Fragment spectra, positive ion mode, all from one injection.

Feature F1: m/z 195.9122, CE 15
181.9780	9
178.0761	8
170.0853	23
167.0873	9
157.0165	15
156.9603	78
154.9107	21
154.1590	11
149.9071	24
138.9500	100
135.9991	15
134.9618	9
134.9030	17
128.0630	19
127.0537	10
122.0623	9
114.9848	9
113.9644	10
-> Precursor loses CH2O2 to 149.9071. No formula scored well. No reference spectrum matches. tR 7.0 min.

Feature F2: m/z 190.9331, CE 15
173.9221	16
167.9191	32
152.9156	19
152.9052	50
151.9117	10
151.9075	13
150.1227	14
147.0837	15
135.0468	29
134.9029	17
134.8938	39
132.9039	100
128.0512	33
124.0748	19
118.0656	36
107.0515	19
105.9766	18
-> Likely inorganic or metal-containing ion. This scan alone may not settle the call. Estimated probability 0.67. tR 7.0 min.

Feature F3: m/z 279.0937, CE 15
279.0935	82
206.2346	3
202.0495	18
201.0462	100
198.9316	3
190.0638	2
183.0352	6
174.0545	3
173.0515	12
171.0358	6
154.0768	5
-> Tentatively Triphenylphosphine oxide, O=P(c1ccccc1)(c1ccccc1)c1ccccc1 (C18H15OP, [M+H]+). Likely class: Benzene and substituted derivatives. Estimated probability 0.70. tR 7.1 min.
Assigned peaks: 201.0462: C12H10OP+ (C6H6 lost) | 279.0935: C18H16OP+ (precursor)
Candidates for C18H15OP [M+H]+, with the chance of each: Triphenylphosphine oxide, O=P(c1ccccc1)(c1ccccc1)c1ccccc1 (70%) | not listed (30%)

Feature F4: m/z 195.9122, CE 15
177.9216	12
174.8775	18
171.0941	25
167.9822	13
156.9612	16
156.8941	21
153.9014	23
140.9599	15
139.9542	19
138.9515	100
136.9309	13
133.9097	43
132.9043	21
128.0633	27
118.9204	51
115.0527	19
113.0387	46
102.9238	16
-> Precursor loses C2H2O to 153.9014. No formula scored well. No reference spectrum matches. tR 7.1 min.

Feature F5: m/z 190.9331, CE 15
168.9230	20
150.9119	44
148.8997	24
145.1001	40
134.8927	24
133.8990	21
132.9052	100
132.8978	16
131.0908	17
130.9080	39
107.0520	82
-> Likely inorganic or metal-containing ion. This scan alone may not settle the call. Estimated probability 0.62. tR 7.1 min.

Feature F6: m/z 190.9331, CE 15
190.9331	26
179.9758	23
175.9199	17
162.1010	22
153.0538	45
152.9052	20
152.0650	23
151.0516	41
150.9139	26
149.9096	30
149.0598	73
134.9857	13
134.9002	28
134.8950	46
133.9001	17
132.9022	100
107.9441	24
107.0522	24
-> Likely inorganic or metal-containing ion. This scan alone may not settle the call. Estimated probability 0.67. tR 7.1 min.

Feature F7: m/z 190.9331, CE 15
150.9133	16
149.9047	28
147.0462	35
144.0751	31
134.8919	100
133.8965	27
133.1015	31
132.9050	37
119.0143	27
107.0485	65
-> Likely inorganic or metal-containing ion. This scan alone may not settle the call. Estimated probability 0.68. tR 7.2 min.

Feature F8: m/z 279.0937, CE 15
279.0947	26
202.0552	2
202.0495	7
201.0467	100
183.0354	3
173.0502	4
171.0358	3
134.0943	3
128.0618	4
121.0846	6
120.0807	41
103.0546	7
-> By mass alone: 120.0807 C8H10N+. Possible markers: 120.0807 (phenylalanine immonium). No formula scored well. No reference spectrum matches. tR 7.2 min.

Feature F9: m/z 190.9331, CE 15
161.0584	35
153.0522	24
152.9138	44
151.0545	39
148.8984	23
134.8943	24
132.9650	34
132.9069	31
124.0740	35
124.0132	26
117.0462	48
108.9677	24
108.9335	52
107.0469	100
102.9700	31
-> Likely inorganic or metal-containing ion. This scan alone may not settle the call. Estimated probability 0.68. tR 7.2 min.

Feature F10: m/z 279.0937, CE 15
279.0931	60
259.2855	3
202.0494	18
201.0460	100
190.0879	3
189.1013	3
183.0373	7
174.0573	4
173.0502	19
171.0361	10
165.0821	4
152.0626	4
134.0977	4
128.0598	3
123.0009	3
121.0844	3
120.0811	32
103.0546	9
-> By mass alone: 120.0811 C8H10N+. Possible markers: 120.0811 (phenylalanine immonium). No formula scored well. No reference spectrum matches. tR 7.2 min.

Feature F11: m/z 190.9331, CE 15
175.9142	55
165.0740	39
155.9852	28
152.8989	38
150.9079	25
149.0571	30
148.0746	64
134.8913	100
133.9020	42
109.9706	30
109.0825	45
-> Likely inorganic or metal-containing ion. This scan alone may not settle the call. Estimated probability 0.62. tR 7.3 min.

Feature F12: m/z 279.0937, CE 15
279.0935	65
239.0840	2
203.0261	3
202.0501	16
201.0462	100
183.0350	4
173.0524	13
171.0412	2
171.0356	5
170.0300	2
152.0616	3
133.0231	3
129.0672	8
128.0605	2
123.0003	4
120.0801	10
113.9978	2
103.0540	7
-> By mass alone: 120.0801 C8H10N+. No formula scored well. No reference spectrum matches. tR 7.3 min.

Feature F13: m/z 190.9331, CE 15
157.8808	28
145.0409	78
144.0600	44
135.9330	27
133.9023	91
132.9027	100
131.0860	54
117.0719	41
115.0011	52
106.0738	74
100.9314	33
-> Likely inorganic or metal-containing ion. This scan alone may not settle the call. Estimated probability 0.53. tR 7.3 min.

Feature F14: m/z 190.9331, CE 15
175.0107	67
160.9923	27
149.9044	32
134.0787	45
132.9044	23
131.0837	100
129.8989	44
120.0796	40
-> Likely inorganic or metal-containing ion. This scan alone may not settle the call. Estimated probability 0.59. tR 7.4 min.

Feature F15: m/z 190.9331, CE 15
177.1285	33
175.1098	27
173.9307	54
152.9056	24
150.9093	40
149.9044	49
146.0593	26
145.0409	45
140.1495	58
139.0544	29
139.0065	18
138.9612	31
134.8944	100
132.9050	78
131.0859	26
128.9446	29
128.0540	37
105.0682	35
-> Likely inorganic or metal-containing ion. This scan alone may not settle the call. Estimated probability 0.68. tR 7.4 min.

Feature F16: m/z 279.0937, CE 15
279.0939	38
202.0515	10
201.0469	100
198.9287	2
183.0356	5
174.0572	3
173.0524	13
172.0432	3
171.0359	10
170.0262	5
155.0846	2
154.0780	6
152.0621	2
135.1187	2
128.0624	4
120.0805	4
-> Tentatively Triphenylphosphine oxide, O=P(c1ccccc1)(c1ccccc1)c1ccccc1 (C18H15OP, [M+H]+). Likely class: Benzene and substituted derivatives. Estimated probability 0.69. tR 7.5 min.
Assigned peaks: 201.0469: C12H10OP+ (C6H6 lost) | 279.0939: C18H16OP+ (precursor)
Candidates for C18H15OP [M+H]+, with the chance of each: Triphenylphosphine oxide, O=P(c1ccccc1)(c1ccccc1)c1ccccc1 (69%) | not listed (31%)

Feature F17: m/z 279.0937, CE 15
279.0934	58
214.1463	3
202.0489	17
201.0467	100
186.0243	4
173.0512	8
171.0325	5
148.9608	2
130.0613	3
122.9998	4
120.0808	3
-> [M+H]+ of C18H15OP; a weak lead is Triphenylphosphine oxide, O=P(c1ccccc1)(c1ccccc1)c1ccccc1 or something close to it. Likely class: Benzene and substituted derivatives. Estimated probability 0.54. tR 7.8 min.
Assigned peaks: 201.0467: C12H10OP+ (C6H6 lost) | 279.0934: C18H16OP+ (precursor)
Candidates for C18H15OP [M+H]+, with the chance of each: Triphenylphosphine oxide, O=P(c1ccccc1)(c1ccccc1)c1ccccc1 (36%) | not listed (64%)

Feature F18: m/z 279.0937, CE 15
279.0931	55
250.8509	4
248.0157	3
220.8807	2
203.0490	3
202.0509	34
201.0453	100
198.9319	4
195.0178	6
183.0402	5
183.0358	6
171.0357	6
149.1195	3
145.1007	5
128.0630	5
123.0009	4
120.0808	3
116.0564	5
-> Formula candidates: C17H15N2S+ (score 0.17, explains 49%). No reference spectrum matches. tR 7.8 min.

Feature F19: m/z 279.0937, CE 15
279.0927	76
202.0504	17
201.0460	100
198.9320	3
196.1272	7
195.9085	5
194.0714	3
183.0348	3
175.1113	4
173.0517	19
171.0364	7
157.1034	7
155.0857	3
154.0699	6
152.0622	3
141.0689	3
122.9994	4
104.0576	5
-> Tentatively Triphenylphosphine oxide, O=P(c1ccccc1)(c1ccccc1)c1ccccc1 (C18H15OP, [M+H]+). Likely class: Benzene and substituted derivatives. Estimated probability 0.68. tR 8.5 min.
Assigned peaks: 201.0460: C12H10OP+ (C6H6 lost) | 279.0927: C18H16OP+ (precursor)
Candidates for C18H15OP [M+H]+, with the chance of each: Triphenylphosphine oxide, O=P(c1ccccc1)(c1ccccc1)c1ccccc1 (68%) | not listed (32%)

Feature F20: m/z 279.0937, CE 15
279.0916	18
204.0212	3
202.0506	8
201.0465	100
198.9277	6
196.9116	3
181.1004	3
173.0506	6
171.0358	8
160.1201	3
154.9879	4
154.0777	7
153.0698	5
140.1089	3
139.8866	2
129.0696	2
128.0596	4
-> Tentatively Triphenylphosphine oxide, O=P(c1ccccc1)(c1ccccc1)c1ccccc1 (C18H15OP, [M+H]+). Likely class: Benzene and substituted derivatives. Estimated probability 0.69. tR 8.5 min.
Assigned peaks: 201.0465: C12H10OP+ (C6H6 lost) | 279.0916: C18H16OP+ (precursor)
Candidates for C18H15OP [M+H]+, with the chance of each: Triphenylphosphine oxide, O=P(c1ccccc1)(c1ccccc1)c1ccccc1 (69%) | not listed (31%)

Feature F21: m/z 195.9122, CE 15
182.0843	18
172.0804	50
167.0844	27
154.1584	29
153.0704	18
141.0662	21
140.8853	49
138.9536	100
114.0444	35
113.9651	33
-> No formula scored well. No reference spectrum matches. tR 8.7 min.

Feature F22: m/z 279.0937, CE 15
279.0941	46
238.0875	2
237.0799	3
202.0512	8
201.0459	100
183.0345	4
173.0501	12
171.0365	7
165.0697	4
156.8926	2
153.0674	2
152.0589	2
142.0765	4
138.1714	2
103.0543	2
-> [M+H]+ of C18H15OP; a weak lead is Triphenylphosphine oxide, O=P(c1ccccc1)(c1ccccc1)c1ccccc1 or something close to it. Likely class: Benzene and substituted derivatives. Estimated probability 0.53. tR 8.9 min.
Assigned peaks: 201.0459: C12H10OP+ (C6H6 lost) | 279.0941: C18H16OP+ (precursor)
Candidates for C18H15OP [M+H]+, with the chance of each: Triphenylphosphine oxide, O=P(c1ccccc1)(c1ccccc1)c1ccccc1 (35%) | 5-phenyl-8,9-dihydrobenzo[b]phosphindole 5-oxide, O=P1(c2ccccc2)C2=C(CCC=C2)c2ccccc21 (3%) | not listed (62%)

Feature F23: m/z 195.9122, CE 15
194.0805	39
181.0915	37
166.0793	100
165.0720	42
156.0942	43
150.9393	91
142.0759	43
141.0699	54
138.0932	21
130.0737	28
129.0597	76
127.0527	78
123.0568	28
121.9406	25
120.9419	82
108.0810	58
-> No formula scored well. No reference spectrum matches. tR 8.9 min.

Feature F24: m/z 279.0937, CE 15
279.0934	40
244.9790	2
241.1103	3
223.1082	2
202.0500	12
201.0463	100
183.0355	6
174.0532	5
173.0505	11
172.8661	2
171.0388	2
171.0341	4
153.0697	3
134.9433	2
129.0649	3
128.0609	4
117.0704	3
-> Tentatively Triphenylphosphine oxide, O=P(c1ccccc1)(c1ccccc1)c1ccccc1 (C18H15OP, [M+H]+). Likely class: Benzene and substituted derivatives. Estimated probability 0.69. tR 9.0 min.
Assigned peaks: 201.0463: C12H10OP+ (C6H6 lost) | 279.0934: C18H16OP+ (precursor)
Candidates for C18H15OP [M+H]+, with the chance of each: Triphenylphosphine oxide, O=P(c1ccccc1)(c1ccccc1)c1ccccc1 (69%) | not listed (31%)

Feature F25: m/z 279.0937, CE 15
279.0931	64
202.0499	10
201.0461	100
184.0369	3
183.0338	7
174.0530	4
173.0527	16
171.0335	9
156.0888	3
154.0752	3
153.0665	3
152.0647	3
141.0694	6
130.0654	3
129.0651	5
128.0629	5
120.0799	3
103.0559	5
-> By mass alone: 141.0694 C11H9+, 129.0651 C5H9N2O2+. No formula scored well. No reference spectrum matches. tR 9.1 min.

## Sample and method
Instrument: Waters SYNAPT G2-S
